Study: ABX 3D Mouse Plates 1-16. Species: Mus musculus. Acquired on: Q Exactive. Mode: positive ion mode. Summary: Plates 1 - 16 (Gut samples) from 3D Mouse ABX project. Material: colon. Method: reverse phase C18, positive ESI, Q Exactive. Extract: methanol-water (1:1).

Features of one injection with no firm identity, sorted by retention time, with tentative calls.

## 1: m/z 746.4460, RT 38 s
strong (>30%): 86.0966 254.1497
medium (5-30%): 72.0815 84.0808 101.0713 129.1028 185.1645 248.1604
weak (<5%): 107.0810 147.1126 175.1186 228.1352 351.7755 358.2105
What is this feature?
By mass alone: 129.1028 C6H13N2O+, 101.0713 C4H9N2O+, 86.0966 C5H12N+, 84.0808 C5H10N+, 72.0815 C4H10N+. Often a marker: 86.0966 (leucine or isoleucine immonium); isomers are possible.

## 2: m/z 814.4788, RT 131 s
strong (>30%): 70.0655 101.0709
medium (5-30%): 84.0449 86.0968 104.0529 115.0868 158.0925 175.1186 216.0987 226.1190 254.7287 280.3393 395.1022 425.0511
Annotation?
By mass alone: 158.0925 C6H12N3O2+, 115.0868 C5H11N2O+, 101.0709 C4H9N2O+, 86.0968 C5H12N+, 84.0449 C4H6NO+, 70.0655 C4H8N+. Often a marker: 84.0449 (glutamate or glutamine fragment), 70.0655 (proline immonium); isomers are possible.

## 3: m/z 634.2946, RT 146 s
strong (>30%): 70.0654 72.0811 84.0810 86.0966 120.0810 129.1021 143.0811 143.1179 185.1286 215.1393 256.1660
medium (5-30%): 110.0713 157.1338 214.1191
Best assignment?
By mass alone: 157.1338 C8H17N2O+, 143.1179 C7H15N2O+, 143.0811 C6H11N2O2+, 120.0810 C8H10N+, 110.0713 C5H8N3+, 86.0966 C5H12N+, 84.0810 C5H10N+, 72.0811 C4H10N+, 70.0654 C4H8N+. Often a marker: 120.0810 (phenylalanine immonium), 110.0713 (histidine immonium), 86.0966 (leucine or isoleucine immonium); isomers are possible.
